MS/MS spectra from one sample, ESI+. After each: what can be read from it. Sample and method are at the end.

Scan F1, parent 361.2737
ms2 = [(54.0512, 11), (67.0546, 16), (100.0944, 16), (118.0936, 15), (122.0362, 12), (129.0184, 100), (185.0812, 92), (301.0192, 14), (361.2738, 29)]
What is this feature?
Tentative composition C23H37O3+. Possibly formed in the source. Much of the strong signal is not assigned to this ion.

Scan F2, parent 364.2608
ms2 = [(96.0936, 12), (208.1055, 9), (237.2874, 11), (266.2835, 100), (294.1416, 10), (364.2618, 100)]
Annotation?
Tentative composition C18H39NO4P+. Possibly formed in the source. Estimated probability 0.52.
Assigned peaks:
  266.2835 C18H36N+ (H3PO4 lost)
  364.2618 C18H39NO4P+ (precursor)

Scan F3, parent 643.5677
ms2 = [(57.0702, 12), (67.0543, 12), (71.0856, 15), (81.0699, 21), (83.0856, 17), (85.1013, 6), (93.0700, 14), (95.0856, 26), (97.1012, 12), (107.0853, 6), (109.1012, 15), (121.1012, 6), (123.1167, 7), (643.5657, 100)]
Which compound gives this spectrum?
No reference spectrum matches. Ranked ion formulas (unconfirmed): C42H75O4+ (87% of fragment height). The first would be C42H74O4 as [M+H]+. If C42H75O4+: fragment formulas: 123.1167 C9H15+, 121.1012 C9H13+, 109.1012 C8H13+, 107.0853 C8H11+, 97.1012 C7H13+, 95.0856 C7H11+, 93.0700 C7H9+, 85.1013 C6H13+, 83.0856 C6H11+, 81.0699 C6H9+, 71.0856 C5H11+, 67.0543 C5H7+, 57.0702 C4H9+.

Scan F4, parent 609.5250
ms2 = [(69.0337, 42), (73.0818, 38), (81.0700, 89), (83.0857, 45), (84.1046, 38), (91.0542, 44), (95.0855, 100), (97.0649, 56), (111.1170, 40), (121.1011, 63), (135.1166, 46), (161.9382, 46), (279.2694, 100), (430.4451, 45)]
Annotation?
Tentative composition C41H69O3+.
Assigned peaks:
  69.0337 C4H5O+
  81.0700 C6H9+
  83.0857 C6H11+
  91.0542 C7H7+
  95.0855 C7H11+
  97.0649 C6H9O+
  111.1170 C8H15+
  121.1011 C9H13+
  135.1166 C10H15+
  279.2694 C19H35O+

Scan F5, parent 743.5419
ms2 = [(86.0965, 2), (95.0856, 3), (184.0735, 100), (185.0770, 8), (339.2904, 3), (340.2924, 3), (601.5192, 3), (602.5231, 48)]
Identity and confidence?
Composition C41H77NO8P+; not identified further. Class: Glycerophospholipids. What was isolated is the M+1 isotope of that ion. Estimated probability 0.95.

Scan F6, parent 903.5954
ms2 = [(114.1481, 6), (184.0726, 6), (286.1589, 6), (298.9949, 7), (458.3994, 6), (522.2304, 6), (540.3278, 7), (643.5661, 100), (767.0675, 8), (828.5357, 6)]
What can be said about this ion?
A weak lead: PI 39:3, C48H87O13P, [M+H]+. Estimated probability 0.69.
Assigned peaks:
  298.9949 C11H8O8P+
  643.5661 C42H75O4+

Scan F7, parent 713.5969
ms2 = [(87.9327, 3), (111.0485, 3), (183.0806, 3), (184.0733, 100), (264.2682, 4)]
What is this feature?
C41H82N2O5P+; most likely C41H83N2O6P as [M+H-H2O]+. No structure assigned. Class: Sphingolipids. Estimated probability 0.81.
Assigned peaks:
  184.0733 C5H15NO4P+

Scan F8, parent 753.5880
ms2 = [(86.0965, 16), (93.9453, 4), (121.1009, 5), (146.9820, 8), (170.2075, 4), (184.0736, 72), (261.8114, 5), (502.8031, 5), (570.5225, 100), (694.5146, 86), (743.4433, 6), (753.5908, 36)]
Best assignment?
Likely the lipid SM 36:1;O2 (C41H83N2O6P, [M+Na]+). Estimated probability 0.78.
Assigned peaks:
  86.0965 C5H12N+
  121.1009 C9H13+
  146.9820 C2H5NaO4P+
  694.5146 C38H74NNaO6P+ (C3H9N lost)
  753.5908 C41H83N2NaO6P+ (precursor)

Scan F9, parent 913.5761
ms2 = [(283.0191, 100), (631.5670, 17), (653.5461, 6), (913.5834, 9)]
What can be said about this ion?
A weak lead: PI 38:2, C47H87O13P, [M+Na]+. This ion alone may not settle the call. Estimated probability 0.69.
Assigned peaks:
  283.0191 C6H13NaO9P+
  631.5670 C41H75O4+
  913.5834 C47H87NaO13P+ (precursor)

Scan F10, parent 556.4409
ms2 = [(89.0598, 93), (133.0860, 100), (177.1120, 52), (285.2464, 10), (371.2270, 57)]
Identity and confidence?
[M+NH4]+ of C28H58O9; probably Octaethylene glycol monododecyl ether, CCCCCCCCCCCCOCCOCCOCCOCCOCCOCCOCCOCCO or a near isomer. Class: Organooxygen compounds. Estimated probability 0.75.
Chance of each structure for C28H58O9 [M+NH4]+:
  Octaethylene glycol monododecyl ether, CCCCCCCCCCCCOCCOCCOCCOCCOCCOCCOCCOCCO 75%
  not listed 25%
Assigned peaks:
  89.0598 C4H9O2+
  133.0860 C6H13O3+
  177.1120 C8H17O4+
  371.2270 C16H35O9+

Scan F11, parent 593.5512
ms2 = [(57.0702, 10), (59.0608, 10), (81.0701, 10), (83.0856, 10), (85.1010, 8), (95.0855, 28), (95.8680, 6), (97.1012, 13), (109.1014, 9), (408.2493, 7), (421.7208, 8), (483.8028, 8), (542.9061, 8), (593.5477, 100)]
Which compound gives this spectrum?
Tentative composition C38H73O4+. Class: Glycerolipids. Estimated probability 0.76.
Assigned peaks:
  57.0702 C4H9+
  81.0701 C6H9+
  83.0856 C6H11+
  85.1010 C6H13+
  95.0855 C7H11+
  97.1012 C7H13+
  109.1014 C8H13+
  593.5477 C38H73O4+ (precursor)

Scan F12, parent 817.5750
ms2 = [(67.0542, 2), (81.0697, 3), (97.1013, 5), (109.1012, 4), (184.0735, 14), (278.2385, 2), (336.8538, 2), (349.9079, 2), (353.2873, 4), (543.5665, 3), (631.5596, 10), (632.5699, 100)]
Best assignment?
Tentative composition C44H83NO10P+. What was isolated is the M+1 isotope of that ion.

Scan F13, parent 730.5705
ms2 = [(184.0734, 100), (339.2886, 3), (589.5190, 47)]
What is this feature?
Tentative composition C41H81NO7P+.
Assigned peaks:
  184.0734 C5H15NO4P+
  589.5190 C38H69O4+

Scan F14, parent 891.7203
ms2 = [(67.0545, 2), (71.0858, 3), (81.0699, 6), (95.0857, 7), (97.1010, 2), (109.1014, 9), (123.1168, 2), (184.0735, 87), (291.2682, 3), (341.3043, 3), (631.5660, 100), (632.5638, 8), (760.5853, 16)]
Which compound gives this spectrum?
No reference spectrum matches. Formula: undetermined. Low-mass fragments fit 109.1014 C8H13+, 95.0857 C7H11+, 81.0699 C6H9+.

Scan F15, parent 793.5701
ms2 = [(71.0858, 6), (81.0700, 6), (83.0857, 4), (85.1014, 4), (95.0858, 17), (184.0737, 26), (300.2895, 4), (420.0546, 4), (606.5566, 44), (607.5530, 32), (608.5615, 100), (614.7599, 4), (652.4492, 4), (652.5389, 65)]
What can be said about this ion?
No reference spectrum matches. Formula: undetermined. Low-mass fragments fit 95.0858 C7H11+, 81.0700 C6H9+, 71.0858 C5H11+.

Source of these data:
Organism or sample type: Homo sapiens
Mass spectrometer: Thermo Q Exactive Orbitrap
Strain: LNCaP AI
Method: positive polarity, reversed-phase C18
Extract: butanol-methanol (1:1)
Material: LNCaP AI cells
Sample: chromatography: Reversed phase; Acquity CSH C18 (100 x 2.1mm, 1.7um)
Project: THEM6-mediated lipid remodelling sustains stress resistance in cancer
